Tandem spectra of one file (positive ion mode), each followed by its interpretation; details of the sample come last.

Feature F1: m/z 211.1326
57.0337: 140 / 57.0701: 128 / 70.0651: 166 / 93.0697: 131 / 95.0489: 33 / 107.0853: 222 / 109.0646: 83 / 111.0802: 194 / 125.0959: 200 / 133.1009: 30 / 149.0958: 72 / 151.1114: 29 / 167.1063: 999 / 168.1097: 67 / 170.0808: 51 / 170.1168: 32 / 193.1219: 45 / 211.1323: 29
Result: By mass alone: 149.0958 C10H13O+, 125.0959 C8H13O+, 111.0802 C7H11O+, 109.0646 C7H9O+, 107.0853 C8H11+, 93.0697 C7H9+, 57.0701 C4H9+, 57.0337 C3H5O+. No formula scored well. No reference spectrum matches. Elutes at 3.8 min.

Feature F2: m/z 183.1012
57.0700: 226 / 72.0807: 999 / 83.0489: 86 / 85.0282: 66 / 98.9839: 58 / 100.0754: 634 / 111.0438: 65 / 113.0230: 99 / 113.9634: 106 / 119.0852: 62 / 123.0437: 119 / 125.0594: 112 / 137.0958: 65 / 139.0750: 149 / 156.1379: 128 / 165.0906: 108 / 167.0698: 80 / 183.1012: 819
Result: The ion is C10H15O3+. Much of the strong signal is not assigned to this ion. Elutes at 3.7 min.

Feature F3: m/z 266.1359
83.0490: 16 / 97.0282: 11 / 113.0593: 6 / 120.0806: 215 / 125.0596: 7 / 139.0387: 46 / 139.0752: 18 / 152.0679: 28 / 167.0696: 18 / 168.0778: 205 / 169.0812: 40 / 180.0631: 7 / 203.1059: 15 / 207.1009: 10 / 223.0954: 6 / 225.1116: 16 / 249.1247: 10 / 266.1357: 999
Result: Ion C12H21NNaO4+, likely [M+Na]+ of C12H21NO4; structure open. This ion alone may not settle the call. Elutes at 3.8 min.
Assigned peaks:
m/z 266.1357 C12H21NNaO4+ precursor
m/z 225.1116 C12H17O4+ loss of H4NNa
m/z 207.1009 C12H15O3+ loss of H6NNaO
m/z 167.0696 C9H11O3+ loss of C3H10NNaO
m/z 152.0679 C6H11NNaO2+
m/z 139.0752 C8H11O2+
m/z 139.0387 C7H7O3+
m/z 120.0806 C8H10N+
m/z 97.0282 C5H5O2+
m/z 83.0490 C5H7O+

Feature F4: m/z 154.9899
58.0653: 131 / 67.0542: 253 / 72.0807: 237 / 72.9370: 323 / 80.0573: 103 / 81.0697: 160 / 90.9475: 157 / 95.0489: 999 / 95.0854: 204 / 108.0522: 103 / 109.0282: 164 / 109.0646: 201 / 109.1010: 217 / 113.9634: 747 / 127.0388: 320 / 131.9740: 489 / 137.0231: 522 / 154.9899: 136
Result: Reads as iron adduct ion (FeC4H7N2O+). A better scan would help confirm this. Elutes at 3.7 min.

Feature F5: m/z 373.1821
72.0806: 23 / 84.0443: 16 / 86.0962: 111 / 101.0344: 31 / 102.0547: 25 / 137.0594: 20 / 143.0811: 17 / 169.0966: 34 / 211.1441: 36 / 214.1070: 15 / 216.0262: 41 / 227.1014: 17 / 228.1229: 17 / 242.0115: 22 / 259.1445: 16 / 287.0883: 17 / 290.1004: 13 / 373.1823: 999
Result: By mass alone: 169.0966 C8H13N2O2+, 143.0811 C6H11N2O2+, 102.0547 C4H8NO2+, 101.0344 C3H5N2O2+, 86.0962 C5H12N+, 84.0443 C4H6NO+, 72.0806 C4H10N+. Possible markers: 86.0962 (leucine or isoleucine immonium). No formula scored well. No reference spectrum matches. Elutes at 3.7 min.

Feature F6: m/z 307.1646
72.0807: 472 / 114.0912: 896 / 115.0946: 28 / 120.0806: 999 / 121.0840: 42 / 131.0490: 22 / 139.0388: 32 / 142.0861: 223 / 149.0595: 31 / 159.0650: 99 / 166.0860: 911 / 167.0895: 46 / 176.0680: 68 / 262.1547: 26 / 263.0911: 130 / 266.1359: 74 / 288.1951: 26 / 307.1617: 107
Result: [M+H]+ of C16H22N2O4; a weak lead is Acetyl-valyl-phenylalanine, CC(=O)NC(C(=O)NC(Cc1ccccc1)C(=O)O)C(C)C or something close to it. Likely class: Carboxylic acids and derivatives. Elutes at 3.8 min.
Assigned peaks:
m/z 307.1617 C16H23N2O4+ precursor
m/z 166.0860 C9H12NO2+
m/z 159.0650 C7H11O4+
m/z 142.0861 C7H12NO2+
m/z 120.0806 C8H10N+
m/z 114.0912 C6H12NO+
m/z 72.0807 C4H10N+
Ranked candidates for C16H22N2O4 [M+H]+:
Acetyl-valyl-phenylalanine, CC(=O)NC(C(=O)NC(Cc1ccccc1)C(=O)O)C(C)C, p=0.55
other, p=0.45

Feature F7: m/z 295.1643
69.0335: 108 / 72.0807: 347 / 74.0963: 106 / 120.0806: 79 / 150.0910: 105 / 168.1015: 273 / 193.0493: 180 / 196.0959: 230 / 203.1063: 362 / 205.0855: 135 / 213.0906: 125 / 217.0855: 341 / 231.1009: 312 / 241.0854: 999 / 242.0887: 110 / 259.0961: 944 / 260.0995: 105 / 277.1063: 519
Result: Ion formula probably C15H23N2O4+. A better scan would help confirm this. Elutes at 3.7 min.

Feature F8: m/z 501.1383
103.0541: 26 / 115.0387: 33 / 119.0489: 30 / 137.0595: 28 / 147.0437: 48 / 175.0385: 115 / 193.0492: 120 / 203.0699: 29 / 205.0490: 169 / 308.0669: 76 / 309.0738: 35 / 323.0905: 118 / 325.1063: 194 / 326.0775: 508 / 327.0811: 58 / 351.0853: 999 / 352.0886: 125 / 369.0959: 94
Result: Ion C25H25O11+, likely [M+H]+ of C25H24O11; structure open. Elutes at 3.7 min.
Assigned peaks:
m/z 369.0959 C20H17O7+
m/z 351.0853 C20H15O6+
m/z 326.0775 C18H14O6+•
m/z 325.1063 C19H17O5+
m/z 323.0905 C19H15O5+
m/z 205.0490 C11H9O4+
m/z 193.0492 C10H9O4+
m/z 175.0385 C10H7O3+
m/z 147.0437 C9H7O2+

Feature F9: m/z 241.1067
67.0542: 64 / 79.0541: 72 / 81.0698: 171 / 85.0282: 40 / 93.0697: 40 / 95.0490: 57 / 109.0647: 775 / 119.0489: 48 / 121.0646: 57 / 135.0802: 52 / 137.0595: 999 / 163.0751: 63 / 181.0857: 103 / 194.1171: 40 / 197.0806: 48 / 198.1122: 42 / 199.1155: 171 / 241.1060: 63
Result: Ion C12H17O5+, likely [M+H]+ of C12H16O5; structure open. Elutes at 3.8 min.
Assigned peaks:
m/z 241.1060 C12H17O5+ precursor
m/z 197.0806 C10H13O4+ loss of C2H4O
m/z 181.0857 C10H13O3+ loss of C2H4O2
m/z 163.0751 C10H11O2+ loss of C2H6O3
m/z 137.0595 C8H9O2+
m/z 135.0802 C9H11O+
m/z 121.0646 C8H9O+
m/z 119.0489 C8H7O+
m/z 109.0647 C7H9O+
m/z 95.0490 C6H7O+
m/z 85.0282 C4H5O2+
m/z 81.0698 C6H9+
m/z 79.0541 C6H7+
m/z 67.0542 C5H7+

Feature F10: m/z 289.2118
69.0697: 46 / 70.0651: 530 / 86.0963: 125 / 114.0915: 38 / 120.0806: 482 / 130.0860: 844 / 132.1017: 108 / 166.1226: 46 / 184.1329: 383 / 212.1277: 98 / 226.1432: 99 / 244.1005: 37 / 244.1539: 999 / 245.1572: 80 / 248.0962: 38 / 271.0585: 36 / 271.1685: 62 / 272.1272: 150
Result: Ion formula probably C14H29N2O4+. Elutes at 3.8 min.
Assigned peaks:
m/z 244.1539 C12H22NO4+ loss of C2H7N
m/z 226.1432 C12H20NO3+ loss of C2H9NO
m/z 212.1277 C11H18NO3+ loss of C3H11NO
m/z 184.1329 C10H18NO2+
m/z 132.1017 C6H14NO2+
m/z 130.0860 C6H12NO2+
m/z 120.0806 C8H10N+
m/z 86.0963 C5H12N+
m/z 70.0651 C4H8N+
m/z 69.0697 C5H9+

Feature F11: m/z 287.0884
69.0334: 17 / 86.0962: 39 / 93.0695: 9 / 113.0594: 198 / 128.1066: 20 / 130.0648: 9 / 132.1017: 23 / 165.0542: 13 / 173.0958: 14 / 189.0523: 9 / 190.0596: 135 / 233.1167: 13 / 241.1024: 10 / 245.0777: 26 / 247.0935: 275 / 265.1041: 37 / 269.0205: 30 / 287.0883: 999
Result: By mass alone: 132.1017 C6H14NO2+, 128.1066 C7H14NO+, 113.0594 C6H9O2+, 86.0962 C5H12N+, 69.0334 C4H5O+. No formula scored well. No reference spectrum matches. Elutes at 3.7 min.

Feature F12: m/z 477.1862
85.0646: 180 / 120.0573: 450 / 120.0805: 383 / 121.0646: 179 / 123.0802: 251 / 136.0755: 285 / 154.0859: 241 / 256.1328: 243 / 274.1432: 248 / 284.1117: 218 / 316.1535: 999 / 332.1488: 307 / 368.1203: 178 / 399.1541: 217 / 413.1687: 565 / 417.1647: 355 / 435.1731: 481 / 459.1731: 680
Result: Precursor loses C2H4O2 to 417.1647. By mass alone: 154.0859 C8H12NO2+, 136.0755 C8H10NO+, 123.0802 C8H11O+, 121.0646 C8H9O+, 120.0805 C8H10N+, 85.0646 C5H9O+. Possible markers: 136.0755 (tyrosine immonium), 120.0805 (phenylalanine immonium). No formula scored well. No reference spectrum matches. Elutes at 3.8 min.

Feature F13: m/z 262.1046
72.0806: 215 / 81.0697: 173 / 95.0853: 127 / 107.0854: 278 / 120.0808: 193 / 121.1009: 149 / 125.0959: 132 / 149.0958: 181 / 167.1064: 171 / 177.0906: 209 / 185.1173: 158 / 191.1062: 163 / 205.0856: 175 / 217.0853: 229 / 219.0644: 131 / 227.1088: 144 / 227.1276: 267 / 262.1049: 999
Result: Ion formula probably C12H17NNaO4+. A better scan would help confirm this. Elutes at 3.8 min.
Assigned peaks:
m/z 262.1049 C12H17NNaO4+ precursor
m/z 205.0856 C12H13O3+ loss of H4NNaO
m/z 191.1062 C12H15O2+ loss of H2NNaO2
m/z 185.1173 C10H17O3+ loss of C2NNaO
m/z 177.0906 C11H13O2+ loss of CH4NNaO2
m/z 167.1064 C10H15O2+ loss of C2H2NNaO2
m/z 149.0958 C10H13O+
m/z 125.0959 C8H13O+
m/z 121.1009 C9H13+
m/z 120.0808 C8H10N+
m/z 107.0854 C8H11+
m/z 95.0853 C7H11+
m/z 81.0697 C6H9+
m/z 72.0806 C4H10N+
Ranked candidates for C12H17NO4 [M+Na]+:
Methyldopate, CCOC(=O)C(C)(N)Cc1ccc(O)c(O)c1, p=0.19
other, p=0.81

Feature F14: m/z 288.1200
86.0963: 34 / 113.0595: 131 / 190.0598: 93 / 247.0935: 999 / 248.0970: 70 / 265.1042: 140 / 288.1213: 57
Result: By mass alone: 113.0595 C6H9O2+. Tentative formulas, best first: C9H23NO7P+ 0.38; C14H19NNaO4+ 0.13. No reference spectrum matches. Elutes at 3.7 min.

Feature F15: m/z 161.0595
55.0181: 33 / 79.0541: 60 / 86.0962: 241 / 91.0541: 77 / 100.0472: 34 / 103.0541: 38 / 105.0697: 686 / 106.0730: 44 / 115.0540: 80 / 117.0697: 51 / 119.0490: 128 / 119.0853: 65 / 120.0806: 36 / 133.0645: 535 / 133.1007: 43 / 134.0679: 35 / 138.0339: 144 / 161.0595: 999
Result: Precursor loses CO to 133.0645, C2H2O to 119.0490, CH2O2 to 115.0540. By mass alone: 117.0697 C9H9+, 115.0540 C9H7+, 105.0697 C8H9+, 103.0541 C8H7+, 91.0541 C7H7+, 86.0962 C5H12N+, 79.0541 C6H7+. Possible markers: 86.0962 (leucine or isoleucine immonium). No formula scored well. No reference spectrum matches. Elutes at 3.8 min.

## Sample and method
Species: Alternaria
Instrument: Q Exactive
Preparation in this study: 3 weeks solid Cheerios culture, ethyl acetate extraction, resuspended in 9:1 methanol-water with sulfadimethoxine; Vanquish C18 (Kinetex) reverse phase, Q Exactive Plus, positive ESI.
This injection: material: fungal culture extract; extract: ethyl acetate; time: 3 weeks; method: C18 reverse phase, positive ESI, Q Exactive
Data set: Chemical and Genetic Fungal Diversity
Keywords: LCMS, ALTERNARIA
MassIVE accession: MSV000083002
